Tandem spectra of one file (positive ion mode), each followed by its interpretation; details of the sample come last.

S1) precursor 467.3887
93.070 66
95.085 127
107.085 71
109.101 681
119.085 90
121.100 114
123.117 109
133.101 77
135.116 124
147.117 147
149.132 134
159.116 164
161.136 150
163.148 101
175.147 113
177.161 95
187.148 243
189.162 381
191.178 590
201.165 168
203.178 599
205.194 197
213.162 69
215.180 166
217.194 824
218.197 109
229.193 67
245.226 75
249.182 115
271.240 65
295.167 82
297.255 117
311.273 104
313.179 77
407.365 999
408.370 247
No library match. No formula scored well. Low-mass fragments fit 159.116 C12H15+, 135.116 C10H15+, 133.101 C10H13+, 119.085 C9H11+, 109.101 C8H13+, 107.085 C8H11+, 95.085 C7H11+. It comes off at 10.5 min.

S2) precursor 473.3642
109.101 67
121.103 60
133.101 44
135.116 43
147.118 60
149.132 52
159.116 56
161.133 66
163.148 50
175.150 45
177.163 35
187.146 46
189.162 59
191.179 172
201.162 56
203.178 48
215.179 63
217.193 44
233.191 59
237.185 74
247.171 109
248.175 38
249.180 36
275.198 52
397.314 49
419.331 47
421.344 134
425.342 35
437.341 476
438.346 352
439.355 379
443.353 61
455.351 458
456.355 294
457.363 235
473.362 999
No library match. No formula scored well. Mass differences fit CH2O to 443.353. Low-mass fragments fit 159.116 C12H15+, 135.116 C10H15+, 133.101 C10H13+. It comes off at 10.4 min.

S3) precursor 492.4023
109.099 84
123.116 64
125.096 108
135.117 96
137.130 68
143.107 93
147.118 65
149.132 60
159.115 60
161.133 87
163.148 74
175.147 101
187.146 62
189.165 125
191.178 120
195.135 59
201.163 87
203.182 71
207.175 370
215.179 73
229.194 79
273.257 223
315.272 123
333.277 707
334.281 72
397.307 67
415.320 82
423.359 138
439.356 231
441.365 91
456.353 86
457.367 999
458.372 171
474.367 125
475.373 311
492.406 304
Likely formula C30H50O4 ([M+NH4]+, ion C30H54NO4+). It comes off at 10.5 min.

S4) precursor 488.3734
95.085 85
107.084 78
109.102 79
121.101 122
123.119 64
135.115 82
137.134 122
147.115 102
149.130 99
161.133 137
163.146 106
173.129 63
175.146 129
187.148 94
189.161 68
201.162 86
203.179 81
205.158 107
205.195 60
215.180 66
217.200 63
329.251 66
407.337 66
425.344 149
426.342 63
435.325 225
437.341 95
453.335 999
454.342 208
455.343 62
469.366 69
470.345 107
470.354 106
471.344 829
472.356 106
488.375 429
Ion formula probably C30H50NO4+. The call may need more than this one scan. It comes off at 10.6 min.
Assigned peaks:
  m/z 488.375 precursor
  m/z 471.344 C30H47O4+ (NH3 lost)
  m/z 454.342 C30H46O3+•
  m/z 453.335 C30H45O3+ (H2O + NH3 lost)
  m/z 435.325 C30H43O2+ (2 H2O + NH3 lost)
  m/z 205.195 C15H25+
  m/z 205.158 C14H21O+
  m/z 203.179 C15H23+
  m/z 201.162 C15H21+
  m/z 187.148 C14H19+
  m/z 175.146 C13H19+
  m/z 147.115 C11H15+
  m/z 135.115 C10H15+
  m/z 95.085 C7H11+

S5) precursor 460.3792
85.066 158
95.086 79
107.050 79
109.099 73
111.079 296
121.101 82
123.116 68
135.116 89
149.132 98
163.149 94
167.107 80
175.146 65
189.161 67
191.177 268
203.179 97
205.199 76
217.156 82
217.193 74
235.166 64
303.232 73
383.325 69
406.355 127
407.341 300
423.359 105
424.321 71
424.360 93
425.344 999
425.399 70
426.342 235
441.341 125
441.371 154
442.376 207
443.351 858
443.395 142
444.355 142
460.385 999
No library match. Ranked ion formulas (unconfirmed): C26H54NO3S+, score 0.52. Assuming C26H54NO3S+: fragment formulas: 443.351 C26H51O3S+, 425.344 C26H49O2S+, 303.232 C17H35O2S+, 217.193 C16H25+, 135.116 C10H15+, 123.116 C9H15+, 111.079 C7H11O+, 95.086 C7H11+. Mass differences fit NH3 to 443.351. It comes off at 10.4 min.

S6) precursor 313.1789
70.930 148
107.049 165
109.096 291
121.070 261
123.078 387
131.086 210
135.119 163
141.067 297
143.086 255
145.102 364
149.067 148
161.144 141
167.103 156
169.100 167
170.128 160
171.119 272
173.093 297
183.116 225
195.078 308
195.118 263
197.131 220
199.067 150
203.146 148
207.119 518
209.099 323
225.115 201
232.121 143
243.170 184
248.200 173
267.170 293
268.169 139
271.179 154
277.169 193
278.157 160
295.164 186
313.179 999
Ion formula probably C20H25O3+. This scan alone may not settle the call. Much of the strong signal is not assigned to this ion. It comes off at 10.6 min.

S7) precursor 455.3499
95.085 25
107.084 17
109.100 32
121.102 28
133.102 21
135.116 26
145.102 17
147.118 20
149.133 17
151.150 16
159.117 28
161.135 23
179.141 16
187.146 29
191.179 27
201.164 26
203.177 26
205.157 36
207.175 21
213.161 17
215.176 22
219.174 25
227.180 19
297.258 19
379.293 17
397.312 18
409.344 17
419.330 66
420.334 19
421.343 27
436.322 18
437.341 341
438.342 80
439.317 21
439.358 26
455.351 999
Ion formula C30H47O3+; adduct and structure open. This scan alone may not settle the call. It comes off at 10.6 min.

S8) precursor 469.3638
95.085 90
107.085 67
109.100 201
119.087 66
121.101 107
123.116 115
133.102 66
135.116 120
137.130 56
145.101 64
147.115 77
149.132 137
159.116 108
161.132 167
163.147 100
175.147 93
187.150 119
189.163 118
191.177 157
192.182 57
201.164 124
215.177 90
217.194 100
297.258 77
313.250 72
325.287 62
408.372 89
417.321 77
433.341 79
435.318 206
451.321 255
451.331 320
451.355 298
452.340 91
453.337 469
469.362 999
Ion formula C31H49O3+; adduct and structure open. It comes off at 10.4 min.

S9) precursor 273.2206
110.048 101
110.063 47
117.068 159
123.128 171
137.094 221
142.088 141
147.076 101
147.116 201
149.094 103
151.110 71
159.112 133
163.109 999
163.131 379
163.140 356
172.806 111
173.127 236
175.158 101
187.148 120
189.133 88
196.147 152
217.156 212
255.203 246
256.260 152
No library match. No formula scored well. Low-mass fragments fit 147.116 C11H15+. It comes off at 10.4 min.

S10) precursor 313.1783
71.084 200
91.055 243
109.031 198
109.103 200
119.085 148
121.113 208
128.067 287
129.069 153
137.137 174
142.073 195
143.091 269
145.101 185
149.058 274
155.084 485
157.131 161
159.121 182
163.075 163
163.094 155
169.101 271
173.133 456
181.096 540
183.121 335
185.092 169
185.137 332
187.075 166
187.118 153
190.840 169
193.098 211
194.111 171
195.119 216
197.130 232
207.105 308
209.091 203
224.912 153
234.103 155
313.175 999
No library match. No formula scored well. Low-mass fragments fit 129.069 C10H9+, 119.085 C9H11+. It comes off at 10.5 min.

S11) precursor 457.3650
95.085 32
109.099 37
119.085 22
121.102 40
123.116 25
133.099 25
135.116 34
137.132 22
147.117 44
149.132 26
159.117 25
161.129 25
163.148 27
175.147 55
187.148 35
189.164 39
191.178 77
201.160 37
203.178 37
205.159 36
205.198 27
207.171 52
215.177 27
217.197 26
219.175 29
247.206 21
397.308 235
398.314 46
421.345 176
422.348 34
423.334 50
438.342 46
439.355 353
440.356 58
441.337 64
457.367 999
Ion formula probably C30H49O3+. Possibly formed in the source. It comes off at 10.7 min.
Assigned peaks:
  m/z 457.367 precursor
  m/z 439.355 C30H47O2+ (H2O lost)
  m/z 421.345 C30H45O+ (2 H2O lost)
  m/z 397.308 C27H41O2+ (C3H8O lost)
  m/z 203.178 C15H23+
  m/z 175.147 C13H19+
  m/z 163.148 C12H19+
  m/z 137.132 C10H17+
  m/z 135.116 C10H15+
  m/z 123.116 C9H15+
  m/z 119.085 C9H11+
  m/z 95.085 C7H11+

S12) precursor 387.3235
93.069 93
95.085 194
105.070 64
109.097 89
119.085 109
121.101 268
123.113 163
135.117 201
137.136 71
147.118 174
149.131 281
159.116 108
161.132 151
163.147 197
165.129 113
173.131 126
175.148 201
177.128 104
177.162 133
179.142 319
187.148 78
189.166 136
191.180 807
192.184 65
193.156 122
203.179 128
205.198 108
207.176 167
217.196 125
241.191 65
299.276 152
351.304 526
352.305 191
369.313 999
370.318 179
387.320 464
Ion formula probably C26H43O2+. This ion alone may not settle the call. It comes off at 10.4 min.
Assigned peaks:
  m/z 387.320 precursor
  m/z 369.313 C26H41O+ (H2O lost)
  m/z 351.304 C26H39+ (2 H2O lost)
  m/z 179.142 C12H19O+
  m/z 177.162 C13H21+
  m/z 173.131 C13H17+
  m/z 163.147 C12H19+
  m/z 161.132 C12H17+
  m/z 159.116 C12H15+
  m/z 119.085 C9H11+
  m/z 105.070 C8H9+
  m/z 95.085 C7H11+
  m/z 93.069 C7H9+

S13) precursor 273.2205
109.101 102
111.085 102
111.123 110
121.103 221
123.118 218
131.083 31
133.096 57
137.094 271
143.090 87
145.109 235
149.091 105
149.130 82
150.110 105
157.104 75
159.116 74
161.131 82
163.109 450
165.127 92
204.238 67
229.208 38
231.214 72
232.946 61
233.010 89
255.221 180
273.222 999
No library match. No formula scored well. Low-mass fragments fit 161.131 C12H17+, 159.116 C12H15+. It comes off at 10.5 min.

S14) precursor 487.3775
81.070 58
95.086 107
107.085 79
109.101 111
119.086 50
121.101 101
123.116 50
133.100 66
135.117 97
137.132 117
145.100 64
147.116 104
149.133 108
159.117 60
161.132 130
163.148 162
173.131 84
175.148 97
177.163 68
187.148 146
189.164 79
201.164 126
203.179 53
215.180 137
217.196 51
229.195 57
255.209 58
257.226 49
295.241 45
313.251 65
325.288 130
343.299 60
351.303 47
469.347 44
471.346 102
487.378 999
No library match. No formula scored well. Low-mass fragments fit 173.131 C13H17+, 147.116 C11H15+, 145.100 C11H13+, 135.117 C10H15+, 133.100 C10H13+, 123.116 C9H15+, 109.101 C8H13+, 107.085 C8H11+, 95.086 C7H11+. It comes off at 10.4 min.

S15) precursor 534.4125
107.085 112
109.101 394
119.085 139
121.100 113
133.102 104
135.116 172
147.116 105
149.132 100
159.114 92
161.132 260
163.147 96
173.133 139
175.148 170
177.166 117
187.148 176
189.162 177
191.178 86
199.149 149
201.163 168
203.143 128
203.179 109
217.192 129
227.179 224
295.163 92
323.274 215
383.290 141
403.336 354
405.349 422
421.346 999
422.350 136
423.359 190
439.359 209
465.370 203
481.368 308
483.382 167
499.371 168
Likely formula C32H52O5 ([M+NH4]+, ion C32H56NO5+). It comes off at 10.4 min.

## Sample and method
Species: Euphorbia abdelkuri
Acquired on: maXis
This injection: setting: botanical garden greenhouse; material: whole plant, pooled specimens; method: LC-MS/MS reverse phase C18, ESI positive, qTOF maXis II; extract: ethyl acetate then acetonitrile
Project: Metabolomic profiles of 43 Euphorbia species
